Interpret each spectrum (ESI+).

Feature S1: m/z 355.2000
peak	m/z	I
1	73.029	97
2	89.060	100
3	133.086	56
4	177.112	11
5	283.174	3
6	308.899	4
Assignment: Tentative formulas, best first: C17H33NaO4P+, score 0.25. Low-mass fragments fit 89.060 C4H9O2+, 73.029 C3H5O2+. Retention 243 s.

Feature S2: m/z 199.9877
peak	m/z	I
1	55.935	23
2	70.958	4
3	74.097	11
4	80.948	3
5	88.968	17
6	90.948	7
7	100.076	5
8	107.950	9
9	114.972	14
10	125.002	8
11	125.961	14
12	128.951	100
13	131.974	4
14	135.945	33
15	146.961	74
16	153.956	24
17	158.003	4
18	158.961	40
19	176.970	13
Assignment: Reads as inorganic or metal-containing ion. Retention 243 s.

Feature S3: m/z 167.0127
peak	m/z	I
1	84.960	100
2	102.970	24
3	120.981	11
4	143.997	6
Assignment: Reads as inorganic or metal-containing ion. Retention 244 s.

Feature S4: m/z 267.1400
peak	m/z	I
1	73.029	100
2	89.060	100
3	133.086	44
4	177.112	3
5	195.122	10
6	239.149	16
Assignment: Low-mass fragments fit 89.060 C4H9O2+, 73.029 C3H5O2+. Retention 244 s.

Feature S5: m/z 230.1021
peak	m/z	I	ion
1	69.034	3	C4H5O+
2	84.960	4
3	97.992	3
4	98.060	11	C5H8NO+
5	99.044	4	C5H7O2+
6	104.071	13	C4H10NO2+
7	126.982	3
8	132.066	7	C5H10NO3+ (loss of C5H6O2)
9	148.087	6
10	170.889	3
11	181.804	3
12	182.081	4	C9H12NO3+ (loss of CH4O2)
13	184.097	7	C9H14NO3+ (loss of CH2O2)
14	202.107	4	C9H16NO4+ (loss of CO)
15	212.091	30	C10H14NO4+ (loss of H2O)
16	230.103	100	C10H16NO5+ precursor
Assignment: Ion formula probably C10H16NO5+. Retention 245 s.

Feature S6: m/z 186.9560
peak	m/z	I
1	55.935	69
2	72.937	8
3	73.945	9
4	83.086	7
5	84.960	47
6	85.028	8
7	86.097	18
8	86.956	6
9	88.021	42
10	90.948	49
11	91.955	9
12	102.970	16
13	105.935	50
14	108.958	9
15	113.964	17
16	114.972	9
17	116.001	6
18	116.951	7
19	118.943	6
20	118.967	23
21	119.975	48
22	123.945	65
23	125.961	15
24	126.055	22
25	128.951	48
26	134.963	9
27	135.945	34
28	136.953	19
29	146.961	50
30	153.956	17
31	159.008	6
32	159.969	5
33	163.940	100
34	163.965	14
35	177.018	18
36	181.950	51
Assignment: Reads as inorganic or metal-containing ion. Retention 246 s.

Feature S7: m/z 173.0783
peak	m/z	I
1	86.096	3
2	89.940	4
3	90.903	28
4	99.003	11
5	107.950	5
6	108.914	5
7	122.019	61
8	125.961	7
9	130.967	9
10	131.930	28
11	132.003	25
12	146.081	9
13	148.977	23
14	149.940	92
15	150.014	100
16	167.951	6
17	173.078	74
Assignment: Ion formula probably C6H14NaO4+. This scan alone may not settle the call. Some main peaks are unassigned, so the spectrum may be mixed. Retention 247 s.

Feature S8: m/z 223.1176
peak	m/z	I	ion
1	73.029	100	C3H5O2+
2	89.060	58	C4H9O2+ from *CCOCCO
3	113.964	26
4	131.974	7
5	133.086	17
6	141.958	19
7	155.974	25
8	156.982	9
9	159.969	18
10	174.993	5
11	176.981	5
12	177.957	14
13	195.122	10	C8H19O5+ (loss of CO)
14	199.996	8
15	200.972	17
Assignment: Likely 2-[2-[2-(2-hydroxyethoxy)ethoxy]ethoxy]ethyl formate, O=COCCOCCOCCOCCO (C9H18O6, [M+H]+). Likely class: Carboxylic acids and derivatives. Retention 250 s.
Ranked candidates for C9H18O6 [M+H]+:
  2-[2-[2-(2-hydroxyethoxy)ethoxy]ethoxy]ethyl formate, O=COCCOCCOCCOCCO, p=77%
  other, p=23%

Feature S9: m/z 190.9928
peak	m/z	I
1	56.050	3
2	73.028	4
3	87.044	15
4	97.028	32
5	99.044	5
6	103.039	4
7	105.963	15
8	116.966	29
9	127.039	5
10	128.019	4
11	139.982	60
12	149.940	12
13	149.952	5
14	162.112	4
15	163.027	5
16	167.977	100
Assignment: Reads as inorganic or metal-containing ion. This scan alone may not settle the call. Retention 250 s.

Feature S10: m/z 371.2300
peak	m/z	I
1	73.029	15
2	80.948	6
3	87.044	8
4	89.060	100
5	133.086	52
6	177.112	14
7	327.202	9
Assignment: Low-mass fragments fit 89.060 C4H9O2+, 87.044 C4H7O2+, 73.029 C3H5O2+. Retention 250 s.

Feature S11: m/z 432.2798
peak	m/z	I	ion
1	52.983	3
2	80.948	10
3	87.044	5	C4H7O2+
4	89.060	100	C4H9O2+ from *CCOCCO
5	133.086	72
6	160.871	5
7	177.113	18	C8H17O4+ from *CCOCCOCCOCCO
8	227.742	4
9	255.760	4
10	274.195	5
11	310.947	5
12	412.246	5
13	415.253	10	C18H39O10+ (loss of NH3)
Assignment: Likely Nonaethylene glycol, OCCOCCOCCOCCOCCOCCOCCOCCOCCO (C18H38O10, [M+NH4]+). Likely class: Organooxygen compounds. Retention 252 s.
Ranked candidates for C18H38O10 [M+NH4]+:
  Nonaethylene glycol, OCCOCCOCCOCCOCCOCCOCCOCCOCCO, p=86%
  other, p=14%

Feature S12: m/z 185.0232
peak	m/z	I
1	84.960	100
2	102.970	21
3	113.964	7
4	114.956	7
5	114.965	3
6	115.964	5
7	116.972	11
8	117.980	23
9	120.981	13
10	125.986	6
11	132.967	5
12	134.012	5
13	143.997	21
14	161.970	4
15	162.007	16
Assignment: Reads as inorganic or metal-containing ion. Retention 252 s.

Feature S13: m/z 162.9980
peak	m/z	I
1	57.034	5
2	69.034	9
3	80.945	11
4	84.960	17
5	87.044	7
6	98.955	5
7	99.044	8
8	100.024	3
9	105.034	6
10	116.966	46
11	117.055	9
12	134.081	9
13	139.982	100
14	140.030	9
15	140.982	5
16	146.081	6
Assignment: Reads as inorganic or metal-containing ion. This scan alone may not settle the call. Retention 256 s.

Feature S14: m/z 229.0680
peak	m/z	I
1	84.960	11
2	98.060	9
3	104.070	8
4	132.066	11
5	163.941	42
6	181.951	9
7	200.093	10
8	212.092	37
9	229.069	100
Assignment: Low-mass fragments fit 98.060 C5H8NO+. Retention 258 s.

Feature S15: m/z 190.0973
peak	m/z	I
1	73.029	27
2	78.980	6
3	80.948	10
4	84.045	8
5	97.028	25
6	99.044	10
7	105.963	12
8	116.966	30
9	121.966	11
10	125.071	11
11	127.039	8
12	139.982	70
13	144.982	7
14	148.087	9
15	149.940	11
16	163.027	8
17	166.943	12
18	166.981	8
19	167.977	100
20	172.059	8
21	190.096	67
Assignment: Low-mass fragments fit 148.087 C8H10N3+, 84.045 C4H6NO+. Retention 258 s.

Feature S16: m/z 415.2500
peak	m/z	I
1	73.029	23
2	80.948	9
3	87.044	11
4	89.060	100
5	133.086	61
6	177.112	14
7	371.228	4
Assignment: Tentative formulas, best first: C22H39O5S+, score 0.85. If right, neutral C22H38O5S, [M+H]+. Assuming C22H39O5S+: peaks explained: 87.044 C4H7O2+, 73.029 C3H5O2+. Retention 259 s.

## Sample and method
Instrument: Q Exactive
Sample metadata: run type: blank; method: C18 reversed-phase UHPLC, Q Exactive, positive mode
Study: EMP 500 Metabolomics
